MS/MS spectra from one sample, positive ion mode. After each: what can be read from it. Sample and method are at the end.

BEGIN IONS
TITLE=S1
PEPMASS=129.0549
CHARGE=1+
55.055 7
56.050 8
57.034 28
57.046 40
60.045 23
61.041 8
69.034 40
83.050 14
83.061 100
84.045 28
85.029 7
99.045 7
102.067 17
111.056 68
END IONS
Best ion formula, uncertain: C6H9O3+. Possibly formed in the source. Much of the strong signal is not assigned to this ion. Eluted at 0.8 min.

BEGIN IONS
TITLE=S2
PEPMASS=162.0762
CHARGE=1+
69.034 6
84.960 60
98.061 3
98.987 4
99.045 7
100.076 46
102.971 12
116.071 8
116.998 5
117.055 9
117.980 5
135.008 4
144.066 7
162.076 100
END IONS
Main product ions: 144.066 C6H10NO3+, 117.055 C5H9O3+, 116.071 C5H10NO2+, 100.076 C5H10NO+, 99.045 C5H7O2+, 69.034 C4H5O+. The ion is C6H12NO4+. Eluted at 0.8 min.

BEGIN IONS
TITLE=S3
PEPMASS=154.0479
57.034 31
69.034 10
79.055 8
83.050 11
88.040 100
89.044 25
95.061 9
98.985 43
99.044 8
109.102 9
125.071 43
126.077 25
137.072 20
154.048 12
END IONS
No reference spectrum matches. Formula: undetermined. By mass alone: 88.040 C3H6NO2+, 57.034 C3H5O+. Eluted at 0.7 min.

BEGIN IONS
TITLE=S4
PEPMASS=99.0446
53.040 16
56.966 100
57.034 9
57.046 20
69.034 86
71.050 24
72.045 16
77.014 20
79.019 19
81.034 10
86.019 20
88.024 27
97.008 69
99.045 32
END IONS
Assigned ions: 71.050 C4H7O+, 69.034 C4H5O+. Best ion formula, uncertain: C5H7O2+. Eluted at 0.8 min.

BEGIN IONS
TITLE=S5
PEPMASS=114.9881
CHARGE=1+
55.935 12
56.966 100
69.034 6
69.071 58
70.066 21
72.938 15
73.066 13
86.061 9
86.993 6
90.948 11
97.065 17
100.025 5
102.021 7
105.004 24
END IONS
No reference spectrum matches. Formula: undetermined. Eluted at 0.6 min.

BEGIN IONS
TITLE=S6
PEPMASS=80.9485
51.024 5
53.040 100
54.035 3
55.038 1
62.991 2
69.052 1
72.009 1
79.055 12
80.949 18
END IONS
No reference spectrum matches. Formula: undetermined. Eluted at 0.7 min.

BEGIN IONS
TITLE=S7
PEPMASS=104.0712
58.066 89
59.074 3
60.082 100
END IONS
Assigned ions: 60.082 C3H10N+, 58.066 C3H8N+. Likely formula C4H9NO2 ([M+H]+, ion C4H10NO2+). Eluted at 0.8 min.

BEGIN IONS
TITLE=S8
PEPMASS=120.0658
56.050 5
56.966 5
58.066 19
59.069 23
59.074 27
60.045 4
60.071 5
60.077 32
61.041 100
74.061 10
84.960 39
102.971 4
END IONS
Best ion formula, uncertain: C4H10NO3+. Eluted at 0.8 min.

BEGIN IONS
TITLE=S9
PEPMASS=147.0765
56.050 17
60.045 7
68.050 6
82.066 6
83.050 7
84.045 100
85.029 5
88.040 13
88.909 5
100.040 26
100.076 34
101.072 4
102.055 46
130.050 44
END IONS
Likely Glutamine, NC(=O)CCC(N)C(=O)O (C5H10N2O3, [M+H]+). Likely class: Carboxylic acids and derivatives. Eluted at 0.8 min.
Structure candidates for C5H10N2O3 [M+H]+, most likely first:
  Glutamine, NC(=O)CCC(N)C(=O)O 0.83
  something else 0.17

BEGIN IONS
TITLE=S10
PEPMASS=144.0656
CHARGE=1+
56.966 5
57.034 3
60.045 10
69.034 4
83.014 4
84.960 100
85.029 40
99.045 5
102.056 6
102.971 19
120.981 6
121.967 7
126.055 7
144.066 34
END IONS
The ion is C6H10NO3+. This ion alone may not settle the call. Much of the strong signal is not assigned to this ion. Eluted at 0.8 min.

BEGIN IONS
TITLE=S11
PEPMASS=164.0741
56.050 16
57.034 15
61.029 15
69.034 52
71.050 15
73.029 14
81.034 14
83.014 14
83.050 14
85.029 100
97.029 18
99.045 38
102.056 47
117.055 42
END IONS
Best ion formula, uncertain: C6H14NO2S+. Eluted at 0.7 min.

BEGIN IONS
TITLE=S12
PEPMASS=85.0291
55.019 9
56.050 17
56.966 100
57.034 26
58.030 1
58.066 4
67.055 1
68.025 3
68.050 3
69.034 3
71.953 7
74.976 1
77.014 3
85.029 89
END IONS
Fragment formulas: 57.034 C3H5O+, 55.019 C3H3O+. Likely formula C4H4O2 ([M+H]+, ion C4H5O2+). Eluted at 0.8 min.

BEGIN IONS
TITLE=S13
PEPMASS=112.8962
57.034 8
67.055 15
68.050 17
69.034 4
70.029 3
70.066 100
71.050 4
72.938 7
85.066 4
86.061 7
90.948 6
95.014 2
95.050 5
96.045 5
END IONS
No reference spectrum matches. Formula: undetermined. Eluted at 0.8 min.

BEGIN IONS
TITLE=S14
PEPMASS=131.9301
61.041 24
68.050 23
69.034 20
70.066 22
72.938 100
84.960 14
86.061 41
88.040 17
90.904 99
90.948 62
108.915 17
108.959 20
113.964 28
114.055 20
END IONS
Probably not a sample metabolite as such: iron adduct ion, FeC2H3NCl+. Eluted at 0.8 min.

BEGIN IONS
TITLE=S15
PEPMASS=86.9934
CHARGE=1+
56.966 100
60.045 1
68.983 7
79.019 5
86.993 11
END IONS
Likely inorganic or metal-containing ion. Eluted at 0.6 min.

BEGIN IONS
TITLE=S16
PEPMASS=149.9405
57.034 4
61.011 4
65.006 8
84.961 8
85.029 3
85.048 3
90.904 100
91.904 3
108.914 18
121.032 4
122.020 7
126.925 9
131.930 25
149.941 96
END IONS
Likely inorganic or metal-containing ion. Eluted at 0.8 min.

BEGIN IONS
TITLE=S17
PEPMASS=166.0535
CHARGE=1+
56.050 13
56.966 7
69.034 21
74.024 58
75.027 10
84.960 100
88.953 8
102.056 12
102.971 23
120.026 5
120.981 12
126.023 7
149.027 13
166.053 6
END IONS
Likely Methionine sulfoxide, C[S+]([O-])CCC(N)C(=O)O (C5H11NO3S, [M+H]+). Eluted at 0.9 min.

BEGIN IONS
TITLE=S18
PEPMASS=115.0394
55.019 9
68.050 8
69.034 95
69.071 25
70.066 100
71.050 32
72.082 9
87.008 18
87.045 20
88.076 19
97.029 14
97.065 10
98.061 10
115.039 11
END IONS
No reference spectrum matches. Formula: undetermined. Mass differences fit CO to 87.045, C2H4 to 87.008, CO2 to 71.050, CH2O2 to 69.034. By mass alone: 87.045 C4H7O2+, 87.008 C3H3O3+, 71.050 C4H7O+, 69.034 C4H5O+, 55.019 C3H3O+. Eluted at 0.8 min.

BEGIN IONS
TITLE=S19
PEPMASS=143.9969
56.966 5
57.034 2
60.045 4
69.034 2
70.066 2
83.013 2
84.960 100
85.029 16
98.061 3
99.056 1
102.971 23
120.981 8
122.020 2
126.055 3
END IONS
Probably not a sample metabolite as such: calcium adduct ion, CaC4H5N2Na+. Eluted at 0.9 min.

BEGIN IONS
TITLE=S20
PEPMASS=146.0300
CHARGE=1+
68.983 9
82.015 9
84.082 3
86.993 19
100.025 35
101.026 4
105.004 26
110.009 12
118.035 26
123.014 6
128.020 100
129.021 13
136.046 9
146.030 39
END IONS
Probably not a sample metabolite as such: magnesium adduct ion, MgC3H8NO4+. Eluted at 0.6 min.

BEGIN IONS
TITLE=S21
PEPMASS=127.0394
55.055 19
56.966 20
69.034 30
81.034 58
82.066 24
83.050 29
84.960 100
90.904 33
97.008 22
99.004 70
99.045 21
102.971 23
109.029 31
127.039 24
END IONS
Best ion formula, uncertain: C6H7O3+. Much of the strong signal is not assigned to this ion. Eluted at 0.8 min.

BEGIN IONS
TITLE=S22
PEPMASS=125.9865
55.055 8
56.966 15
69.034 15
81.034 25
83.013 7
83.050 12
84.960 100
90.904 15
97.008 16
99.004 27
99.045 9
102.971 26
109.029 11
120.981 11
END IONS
Likely inorganic or metal-containing ion. A better scan would help confirm this. Eluted at 0.8 min.

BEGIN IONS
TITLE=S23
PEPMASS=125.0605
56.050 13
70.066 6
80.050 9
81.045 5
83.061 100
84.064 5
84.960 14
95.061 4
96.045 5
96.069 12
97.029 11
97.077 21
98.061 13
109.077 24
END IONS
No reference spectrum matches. Formula: undetermined. Mass differences fit C2H4 to 97.029. By mass alone: 83.061 C4H7N2+, 80.050 C5H6N+, 56.050 C3H6N+. Eluted at 0.8 min.

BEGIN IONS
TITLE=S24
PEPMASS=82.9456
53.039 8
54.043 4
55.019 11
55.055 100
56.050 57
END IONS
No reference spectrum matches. Formula: undetermined. Eluted at 0.7 min.

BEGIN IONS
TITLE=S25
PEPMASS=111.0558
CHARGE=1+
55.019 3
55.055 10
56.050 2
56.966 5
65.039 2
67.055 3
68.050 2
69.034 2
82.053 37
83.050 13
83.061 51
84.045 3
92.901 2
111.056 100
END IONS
Likely Imidazole-4-acetaldehyde, O=CCc1c[nH]cn1 (C5H6N2O, [M+H]+). Likely class: Azoles. Eluted at 0.8 min.
Structure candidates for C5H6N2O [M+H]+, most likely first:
  Imidazole-4-acetaldehyde, O=CCc1c[nH]cn1 0.71
  1,2-dihydropyrazine-2-carbaldehyde, O=CC1C=NC=CN1 0.04
  something else 0.25

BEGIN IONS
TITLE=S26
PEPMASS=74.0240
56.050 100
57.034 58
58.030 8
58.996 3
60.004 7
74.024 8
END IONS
The ion is C2H4NO2+. Possibly formed in the source. Eluted at 0.8 min.

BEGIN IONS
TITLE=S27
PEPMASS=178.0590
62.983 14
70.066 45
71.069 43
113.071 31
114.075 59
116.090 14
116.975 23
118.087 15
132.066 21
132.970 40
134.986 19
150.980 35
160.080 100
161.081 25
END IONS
Best ion formula, uncertain: C6H9N3NaO2+. This spectrum alone may not be enough to confirm it. Much of the strong signal is not assigned to this ion. Eluted at 0.8 min.

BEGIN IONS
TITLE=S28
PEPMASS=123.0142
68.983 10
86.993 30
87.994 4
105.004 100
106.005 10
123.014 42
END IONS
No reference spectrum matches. Formula: undetermined. Mass differences fit H2O to 105.004, 2 H2O to 86.993, 3 H2O to 68.983. Eluted at 0.7 min.

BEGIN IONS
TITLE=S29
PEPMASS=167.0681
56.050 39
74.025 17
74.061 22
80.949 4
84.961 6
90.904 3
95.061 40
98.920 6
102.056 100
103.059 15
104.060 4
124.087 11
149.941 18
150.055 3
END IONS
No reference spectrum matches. Formula: undetermined. By mass alone: 102.056 C4H8NO2+, 95.061 C5H7N2+, 74.025 C2H4NO2+. Eluted at 0.7 min.

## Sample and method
Sample origin: Equus caballus
Study design: Plasma from Arabian horses with equine metabolic syndrome (obesity, hyperinsulinemia) and matched controls was profiled by untargeted LC-MS to find metabolic markers. Groups are control, EMS and EMS treated.
Material: blood plasma
Method: dd-MS2 acquisition
Health: equine metabolic syndrome (EMS treated group)
Data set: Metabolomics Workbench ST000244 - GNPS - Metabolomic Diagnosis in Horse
Keywords: Metabolomics Workbench, ST000244, comparison
